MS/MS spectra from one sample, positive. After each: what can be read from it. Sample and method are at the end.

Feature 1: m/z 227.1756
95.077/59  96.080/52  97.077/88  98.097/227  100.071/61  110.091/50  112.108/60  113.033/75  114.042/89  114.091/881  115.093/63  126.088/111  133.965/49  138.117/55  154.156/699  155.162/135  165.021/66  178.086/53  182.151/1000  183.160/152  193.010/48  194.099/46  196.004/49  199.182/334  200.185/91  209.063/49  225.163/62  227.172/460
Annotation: Tentative composition C12H23N2O2+. The call may need more than this one scan. Much of the strong signal is not assigned to this ion. Elutes at 219 s.

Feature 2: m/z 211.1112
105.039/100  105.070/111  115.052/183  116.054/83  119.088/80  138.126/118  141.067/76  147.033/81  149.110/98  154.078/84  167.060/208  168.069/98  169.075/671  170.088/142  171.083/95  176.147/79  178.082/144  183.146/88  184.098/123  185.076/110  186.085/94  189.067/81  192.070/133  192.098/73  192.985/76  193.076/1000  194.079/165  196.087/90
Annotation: By mass alone: 105.070 C8H9+. Elutes at 344 s.

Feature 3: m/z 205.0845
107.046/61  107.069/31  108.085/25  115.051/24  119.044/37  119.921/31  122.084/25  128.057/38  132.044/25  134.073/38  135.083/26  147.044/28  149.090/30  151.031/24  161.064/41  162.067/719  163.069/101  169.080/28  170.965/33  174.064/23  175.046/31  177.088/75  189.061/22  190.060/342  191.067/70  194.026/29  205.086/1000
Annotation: Tentative composition C12H13O3+. A better scan would help confirm this. (p = 0.81). Elutes at 260 s.

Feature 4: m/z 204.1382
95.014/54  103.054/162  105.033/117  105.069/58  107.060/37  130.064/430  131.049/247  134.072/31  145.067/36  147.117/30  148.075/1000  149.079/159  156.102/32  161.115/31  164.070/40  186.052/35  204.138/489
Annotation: Likely formula C13H17NO ([M+H]+, ion C13H18NO+). (p = 0.82). Elutes at 276 s.
Assigned peaks: 103.054: C8H7+; 105.033: C7H5O+ loss of C6H13N; 105.069: C8H9+ loss of C5H9NO; 130.064: C9H8N+ loss of C4H10O; 131.049: C9H7O+ loss of C4H11N; 148.075: C9H10NO+ loss of C4H8; 204.138: C13H18NO+ (precursor)

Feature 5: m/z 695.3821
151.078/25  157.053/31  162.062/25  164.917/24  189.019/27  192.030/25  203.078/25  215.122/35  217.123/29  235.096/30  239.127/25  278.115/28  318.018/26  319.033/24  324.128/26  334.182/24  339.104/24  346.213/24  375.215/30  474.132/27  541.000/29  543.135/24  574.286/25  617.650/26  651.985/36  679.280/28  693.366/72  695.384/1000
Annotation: The ion is C31H60NaO15+. This ion alone may not settle the call. Elutes at 252 s.

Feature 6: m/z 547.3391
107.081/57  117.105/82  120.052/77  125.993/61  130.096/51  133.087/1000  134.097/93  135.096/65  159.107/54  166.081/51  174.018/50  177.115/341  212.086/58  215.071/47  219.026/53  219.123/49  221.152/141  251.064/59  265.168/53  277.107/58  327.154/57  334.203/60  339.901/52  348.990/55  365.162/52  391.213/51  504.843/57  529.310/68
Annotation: By mass alone: 134.097 C9H12N+, 130.096 C5H12N3O+. Elutes at 190 s.

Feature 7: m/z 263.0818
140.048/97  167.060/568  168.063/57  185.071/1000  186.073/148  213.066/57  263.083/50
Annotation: The ion is C16H11N2O2+. Elutes at 326 s.

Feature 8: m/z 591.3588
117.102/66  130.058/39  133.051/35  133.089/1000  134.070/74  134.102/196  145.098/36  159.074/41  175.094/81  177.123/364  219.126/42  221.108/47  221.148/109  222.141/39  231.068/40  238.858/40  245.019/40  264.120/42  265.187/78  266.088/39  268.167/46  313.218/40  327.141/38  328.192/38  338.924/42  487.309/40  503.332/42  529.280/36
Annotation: Tentative composition C26H55O14+. This ion alone may not settle the call. Much of the strong signal is not assigned to this ion. Elutes at 193 s.

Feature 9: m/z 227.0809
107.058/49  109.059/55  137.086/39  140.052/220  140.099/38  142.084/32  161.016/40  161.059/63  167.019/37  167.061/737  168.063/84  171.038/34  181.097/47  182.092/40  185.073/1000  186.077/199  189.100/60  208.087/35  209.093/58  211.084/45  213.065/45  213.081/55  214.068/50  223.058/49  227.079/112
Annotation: The ion is C13H11N2O2+. A better scan would help confirm this. Much of the strong signal is not assigned to this ion. Elutes at 206 s.

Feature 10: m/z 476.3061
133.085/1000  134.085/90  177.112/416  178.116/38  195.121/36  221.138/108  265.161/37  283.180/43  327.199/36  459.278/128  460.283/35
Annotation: Likely decaethylene glycol, OCCOCCOCCOCCOCCOCCOCCOCCOCCOCCO (C20H42O11, [M+NH4]+). Likely class: Organooxygen compounds. (p = 0.85). Elutes at 179 s.
Assigned peaks: 133.085: C6H13O3+ (piece *CCOCCOCCO); 177.112: C8H17O4+ (piece *CCOCCOCCOCCO); 221.138: C10H21O5+ (piece *CCOCCOCCOCCOCCO); 459.278: C20H43O11+ loss of NH3
Structure candidates for C20H42O11 [M+NH4]+, most likely first: decaethylene glycol, OCCOCCOCCOCCOCCOCCOCCOCCOCCOCCO, p=0.85; something else, p=0.15

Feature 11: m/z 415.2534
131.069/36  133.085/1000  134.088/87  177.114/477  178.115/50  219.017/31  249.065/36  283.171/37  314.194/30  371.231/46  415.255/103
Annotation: Likely Nonaethylene glycol, OCCOCCOCCOCCOCCOCCOCCOCCOCCO (C18H38O10, [M+H]+). (p = 0.82). Elutes at 172 s.
Assigned peaks: 133.085: C6H13O3+ (piece *CCOCCOCCO); 415.255: C18H39O10+ (precursor)
Structure candidates for C18H38O10 [M+H]+, most likely first: Nonaethylene glycol, OCCOCCOCCOCCOCCOCCOCCOCCOCCO, p=0.82; COCOCOCCCOCOCCCOCOCCCOCCOCCO, p=0.03; something else, p=0.15

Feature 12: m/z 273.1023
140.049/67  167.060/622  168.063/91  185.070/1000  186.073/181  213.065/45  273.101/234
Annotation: [M+H]+ of C18H12N2O; best candidate, uncertain: phenyl(9H-pyrido[3,4-b]indol-1-yl)methanone, O=C(c1ccccc1)c1nccc2c1[nH]c1ccccc12. (p = 0.68). Elutes at 342 s.
Assigned peaks: 140.049: C10H6N+; 167.060: C11H7N2+; 185.070: C11H9N2O+ loss of C7H4; 273.101: C18H13N2O+ (precursor)
Structure candidates for C18H12N2O [M+H]+, most likely first: phenyl(9H-pyrido[3,4-b]indol-1-yl)methanone, O=C(c1ccccc1)c1nccc2c1[nH]c1ccccc12, p=0.68; something else, p=0.32

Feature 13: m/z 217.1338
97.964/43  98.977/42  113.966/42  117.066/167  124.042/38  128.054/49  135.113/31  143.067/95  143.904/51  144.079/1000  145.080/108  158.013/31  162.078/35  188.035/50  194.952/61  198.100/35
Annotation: The ion is C13H17N2O+. A better scan would help confirm this. Much of the strong signal is not assigned to this ion. Elutes at 224 s.

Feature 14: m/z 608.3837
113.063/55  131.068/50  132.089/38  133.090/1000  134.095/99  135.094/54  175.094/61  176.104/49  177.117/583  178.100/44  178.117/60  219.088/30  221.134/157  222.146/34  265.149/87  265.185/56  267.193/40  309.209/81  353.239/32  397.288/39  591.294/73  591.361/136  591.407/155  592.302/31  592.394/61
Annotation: Tentative composition C26H58NO14+. A better scan would help confirm this. Elutes at 193 s.

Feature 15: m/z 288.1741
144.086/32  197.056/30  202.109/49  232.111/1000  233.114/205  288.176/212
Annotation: Neutral losses: C4H8 to 232.111. Candidate ion formulas, none certain: C21H22N+ (31% of fragment height). Elutes at 273 s.

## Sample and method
Organism or sample type: Actinomycetes
Study design: Actinomycete strains were extracted with different solvents and profiled by LC-MS/MS to mine peptides and other novel compounds. The design compares extracts of several strains and extraction fractions.
Data set: T ISH SEVEN STRAIN MODELLING
